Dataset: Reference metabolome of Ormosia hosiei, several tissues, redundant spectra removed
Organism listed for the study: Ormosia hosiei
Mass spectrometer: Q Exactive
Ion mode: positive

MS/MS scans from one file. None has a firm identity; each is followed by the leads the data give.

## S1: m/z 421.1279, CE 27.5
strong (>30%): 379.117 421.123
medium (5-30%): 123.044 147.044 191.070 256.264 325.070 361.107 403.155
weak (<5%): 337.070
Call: Neutral losses: C2H2O to 379.117, C2H4O2 to 361.107. Formula candidates: C24H21O7+ (score 0.84, explains 77%). Assuming C24H21O7+: assigned ions: 379.117 C22H19O6+, 361.107 C22H17O5+, 337.070 C19H13O6+, 325.070 C18H13O6+, 191.070 C11H11O3+, 147.044 C9H7O2+, 123.044 C7H7O2+. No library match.

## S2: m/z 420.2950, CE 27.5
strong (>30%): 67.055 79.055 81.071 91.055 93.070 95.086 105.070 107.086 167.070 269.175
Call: Ion C21H42NO7+, likely [M+NH4]+ of C21H38O7; structure open. Estimated probability 0.79.
Peak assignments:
- 167.070 C9H11O3+
- 107.086 C8H11+
- 105.070 C8H9+
- 95.086 C7H11+
- 93.070 C7H9+
- 91.055 C7H7+
- 81.071 C6H9+
- 79.055 C6H7+
- 67.055 C5H7+

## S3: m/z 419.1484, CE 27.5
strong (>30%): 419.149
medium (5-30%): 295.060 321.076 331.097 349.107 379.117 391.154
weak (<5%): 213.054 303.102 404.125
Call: Ion C25H23O6+, likely [M+H]+ of C25H22O6; structure open. Class: Isoflavonoids. Estimated probability 0.83.
Peak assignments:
- 419.149 precursor
- 404.125 C24H20O6+•
- 391.154 C24H23O5+ (CO lost)
- 379.117 C22H19O6+ (C3H4 lost)
- 349.107 C21H17O5+ (C4H6O lost)
- 331.097 C21H15O4+ (C4H8O2 lost)
- 321.076 C19H13O5+ (C6H10O lost)
- 303.102 C20H15O3+
- 295.060 C17H11O5+
- 213.054 C13H9O3+

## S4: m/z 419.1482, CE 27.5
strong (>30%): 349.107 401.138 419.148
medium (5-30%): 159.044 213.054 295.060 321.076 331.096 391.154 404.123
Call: Ion C25H23O6+, likely [M+H]+ of C25H22O6; structure open. Class: Isoflavonoids. Estimated probability 0.83.
Peak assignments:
- 419.148 precursor
- 401.138 C25H21O5+ (H2O lost)
- 391.154 C24H23O5+ (CO lost)
- 349.107 C21H17O5+ (C4H6O lost)
- 331.096 C21H15O4+ (C4H8O2 lost)
- 321.076 C19H13O5+ (C6H10O lost)
- 295.060 C17H11O5+
- 213.054 C13H9O3+
- 159.044 C10H7O2+

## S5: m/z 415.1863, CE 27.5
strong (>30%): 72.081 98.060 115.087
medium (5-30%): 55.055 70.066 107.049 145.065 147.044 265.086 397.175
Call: Ion C22H27N2O6+, likely [M+H]+ of C22H26N2O6; structure open. Estimated probability 0.78.
Peak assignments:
- 397.175 C22H25N2O5+ (H2O lost)
- 265.086 C17H13O3+
- 147.044 C9H7O2+
- 145.065 C10H9O+
- 115.087 C5H11N2O+
- 107.049 C7H7O+
- 98.060 C5H8NO+
- 72.081 C4H10N+
- 70.066 C4H8N+
- 55.055 C4H7+

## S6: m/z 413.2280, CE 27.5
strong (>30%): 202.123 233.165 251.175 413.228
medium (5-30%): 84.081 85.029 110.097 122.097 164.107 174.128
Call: Neutral losses: C6H10O5 to 251.175, C6H12O6 to 233.165. Formula candidates: C20H33N2O7+ (score 0.60, explains 94%). Assuming C20H33N2O7+: peaks explained: 251.175 C14H23N2O2+, 233.165 C14H21N2O+, 202.123 C13H16NO+, 174.128 C12H16N+, 164.107 C10H14NO+, 122.097 C8H12N+, 110.097 C7H12N+, 85.029 C4H5O2+, 84.081 C5H10N+. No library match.

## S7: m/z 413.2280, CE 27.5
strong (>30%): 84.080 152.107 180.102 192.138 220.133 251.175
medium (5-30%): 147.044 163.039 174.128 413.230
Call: Neutral losses: C6H10O5 to 251.175. Formula candidates: C20H33N2O7+ (score 0.56, explains 72%). Assuming C20H33N2O7+: fragment formulas: 251.175 C14H23N2O2+, 220.133 C13H18NO2+, 192.138 C12H18NO+, 180.102 C10H14NO2+, 174.128 C12H16N+, 163.039 C9H7O3+, 152.107 C9H14NO+, 147.044 C9H7O2+, 84.080 C5H10N+. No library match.

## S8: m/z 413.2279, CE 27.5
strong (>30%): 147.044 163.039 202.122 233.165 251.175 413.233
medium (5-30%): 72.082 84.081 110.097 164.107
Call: Neutral losses: C6H10O5 to 251.175, C6H12O6 to 233.165. Formula candidates: C20H33N2O7+ (score 0.55, explains 92%). Assuming C20H33N2O7+: fragment formulas: 251.175 C14H23N2O2+, 233.165 C14H21N2O+, 202.122 C13H16NO+, 164.107 C10H14NO+, 163.039 C9H7O3+, 147.044 C9H7O2+, 110.097 C7H12N+, 84.081 C5H10N+, 72.082 C4H10N+. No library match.

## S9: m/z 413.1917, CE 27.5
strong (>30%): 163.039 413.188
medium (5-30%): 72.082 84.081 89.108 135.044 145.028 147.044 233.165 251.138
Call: Tentatively N-caffeoylputrescine glycoside, NCCCCNC(=O)C=Cc1ccc(O)c(OC2OC(CO)C(O)C(O)C2O)c1 or a related isomer (C19H28N2O8, [M+H]+). Class: Organooxygen compounds. Estimated probability 0.53.
Candidates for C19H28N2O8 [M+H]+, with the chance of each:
- N-caffeoylputrescine glycoside, NCCCCNC(=O)C=Cc1ccc(O)c(OC2OC(CO)C(O)C(O)C2O)c1 53%
- NCCCCNC(=O)C=Cc1ccc(OC2OC(CO)C(O)C(O)C2O)c(O)c1 (in silico) 5%
- not listed 42%
Peak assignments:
- 413.188 precursor
- 233.165 C14H21N2O+
- 163.039 C9H7O3+
- 147.044 C9H7O2+
- 145.028 C9H5O2+
- 135.044 C8H7O2+
- 89.108 C4H13N2+
- 84.081 C5H10N+
- 72.082 C4H10N+

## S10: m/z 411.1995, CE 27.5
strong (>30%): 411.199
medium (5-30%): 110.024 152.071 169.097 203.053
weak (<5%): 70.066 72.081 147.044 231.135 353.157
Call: Small ions: 169.097 C8H13N2O2+, 152.071 C8H10NO2+, 110.024 C5H4NO2+, 72.081 C4H10N+. Formula: undetermined. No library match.

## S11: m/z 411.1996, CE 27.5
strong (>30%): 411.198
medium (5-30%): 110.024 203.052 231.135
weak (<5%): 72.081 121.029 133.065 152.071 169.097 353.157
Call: Neutral losses: C6H12O6 to 231.135. Small ions: 169.097 C8H13N2O2+, 152.071 C8H10NO2+, 110.024 C5H4NO2+, 72.081 C4H10N+. Formula: undetermined. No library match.

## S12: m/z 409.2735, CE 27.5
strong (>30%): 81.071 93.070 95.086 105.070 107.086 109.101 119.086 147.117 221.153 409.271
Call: Ion C27H37O3+, likely [M+H]+ of C27H36O3; structure open. Estimated probability 0.77.
Candidates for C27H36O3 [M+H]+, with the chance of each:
- Apo-10'-violaxanthal, CC(C=CC=O)=CC=CC=C(C)C=CC=C(C)C=CC12OC1(C)CC(O)CC2(C)C 22%
- CC(C=CC=O)=CC=CC=C(C)C=CC=C(C)C1C=C2C(C)(C)CC(O)CC2(C)O1 (in silico) 5%
- CC(=O)CCCC(C)(C)C(=O)C=CC(C)=CC=CC(C)=CC=CC=C(C)C=CC=O 3%
- not listed 70%
Peak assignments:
- 409.271 precursor
- 221.153 C14H21O2+
- 147.117 C11H15+
- 119.086 C9H11+
- 109.101 C8H13+
- 107.086 C8H11+
- 105.070 C8H9+
- 95.086 C7H11+
- 93.070 C7H9+
- 81.071 C6H9+

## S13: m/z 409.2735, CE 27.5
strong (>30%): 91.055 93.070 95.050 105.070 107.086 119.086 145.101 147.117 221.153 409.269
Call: Ion C27H37O3+, likely [M+H]+ of C27H36O3; structure open. Estimated probability 0.80.
Candidates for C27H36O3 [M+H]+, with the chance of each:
- Apo-10'-violaxanthal, CC(C=CC=O)=CC=CC=C(C)C=CC=C(C)C=CC12OC1(C)CC(O)CC2(C)C 23%
- CC(C=CC=O)=CC=CC=C(C)C=CC=C(C)C1C=C2C(C)(C)CC(O)CC2(C)O1 (in silico) 5%
- CC(=O)CCCC(C)(C)C(=O)C=CC(C)=CC=CC(C)=CC=CC=C(C)C=CC=O 3%
- not listed 69%
Peak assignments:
- 221.153 C14H21O2+
- 147.117 C11H15+
- 145.101 C11H13+
- 119.086 C9H11+
- 107.086 C8H11+
- 105.070 C8H9+
- 95.050 C6H7O+
- 93.070 C7H9+
- 91.055 C7H7+

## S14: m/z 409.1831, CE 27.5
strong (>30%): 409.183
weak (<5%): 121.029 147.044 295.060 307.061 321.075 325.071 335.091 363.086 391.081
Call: Formula: undetermined. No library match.

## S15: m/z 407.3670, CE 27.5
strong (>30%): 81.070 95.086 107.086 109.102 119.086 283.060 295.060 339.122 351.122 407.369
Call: Best ion formula, uncertain: C30H47+. The call may need more than this one scan. Estimated probability 0.51.
Peak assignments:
- 407.369 precursor
- 119.086 C9H11+
- 109.102 C8H13+
- 107.086 C8H11+
- 95.086 C7H11+
- 81.070 C6H9+
